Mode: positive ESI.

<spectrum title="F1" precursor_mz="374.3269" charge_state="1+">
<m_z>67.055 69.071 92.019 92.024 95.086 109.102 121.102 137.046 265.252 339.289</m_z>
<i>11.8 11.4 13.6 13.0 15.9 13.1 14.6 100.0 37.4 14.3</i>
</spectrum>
The ion is C21H44NO4+. Elutes at 5.6 min.

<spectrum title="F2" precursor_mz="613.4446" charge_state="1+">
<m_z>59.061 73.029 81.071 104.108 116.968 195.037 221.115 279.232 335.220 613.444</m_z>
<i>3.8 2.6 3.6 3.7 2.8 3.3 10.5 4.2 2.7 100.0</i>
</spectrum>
Tentative composition C36H62NaO6+. Another ion of the same compound would help confirm this. Estimated probability 0.87. Elutes at 5.7 min.

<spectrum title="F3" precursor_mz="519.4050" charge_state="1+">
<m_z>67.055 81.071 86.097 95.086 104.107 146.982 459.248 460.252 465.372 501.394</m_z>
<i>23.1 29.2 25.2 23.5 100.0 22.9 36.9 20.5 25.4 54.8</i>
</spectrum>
Fragments with one fitting formula: 104.107 C5H14NO+, 95.086 C7H11+, 86.097 C5H12N+, 81.071 C6H9+, 67.055 C5H7+. Elutes at 5.7 min.

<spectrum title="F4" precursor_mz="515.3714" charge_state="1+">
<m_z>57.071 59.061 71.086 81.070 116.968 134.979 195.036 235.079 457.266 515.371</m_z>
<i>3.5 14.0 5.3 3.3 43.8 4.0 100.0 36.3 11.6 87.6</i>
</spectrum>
Tentative composition C30H52NaO5+. Another ion of the same compound would help confirm this. Much of the strong signal is not assigned to this ion. Elutes at 5.7 min.

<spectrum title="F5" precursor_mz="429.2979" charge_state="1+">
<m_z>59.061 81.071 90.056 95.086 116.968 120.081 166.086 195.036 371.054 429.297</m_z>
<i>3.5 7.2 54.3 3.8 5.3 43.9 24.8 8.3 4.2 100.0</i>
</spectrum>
Fragments with one fitting formula: 120.081 C8H10N+, 95.086 C7H11+, 90.056 C3H8NO2+, 81.071 C6H9+, 59.061 C2H7N2+. Elutes at 5.7 min.

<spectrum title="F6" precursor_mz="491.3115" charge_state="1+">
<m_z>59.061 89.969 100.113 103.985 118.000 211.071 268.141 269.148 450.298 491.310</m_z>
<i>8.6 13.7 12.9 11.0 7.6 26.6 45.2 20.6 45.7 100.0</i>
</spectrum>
Fragments with one fitting formula: 100.113 C6H14N+. Elutes at 5.7 min.

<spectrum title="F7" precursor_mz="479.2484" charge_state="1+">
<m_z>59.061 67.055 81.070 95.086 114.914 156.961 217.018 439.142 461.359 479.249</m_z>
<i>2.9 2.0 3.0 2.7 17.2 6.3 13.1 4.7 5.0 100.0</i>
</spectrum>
Fragments with one fitting formula: 95.086 C7H11+, 81.070 C6H9+. Elutes at 5.8 min.

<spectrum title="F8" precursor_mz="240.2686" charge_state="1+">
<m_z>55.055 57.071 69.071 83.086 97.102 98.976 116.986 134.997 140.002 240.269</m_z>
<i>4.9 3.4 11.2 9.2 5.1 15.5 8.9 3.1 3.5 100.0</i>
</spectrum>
The ion is C16H34N+. Estimated probability 1.00. Elutes at 5.8 min.

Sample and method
Source: Homo sapiens
Instrument: Q-Exactive MS
Study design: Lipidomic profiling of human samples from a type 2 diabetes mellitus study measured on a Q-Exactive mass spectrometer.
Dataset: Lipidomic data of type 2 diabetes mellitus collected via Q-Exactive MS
Keywords: metabolomics
Accession: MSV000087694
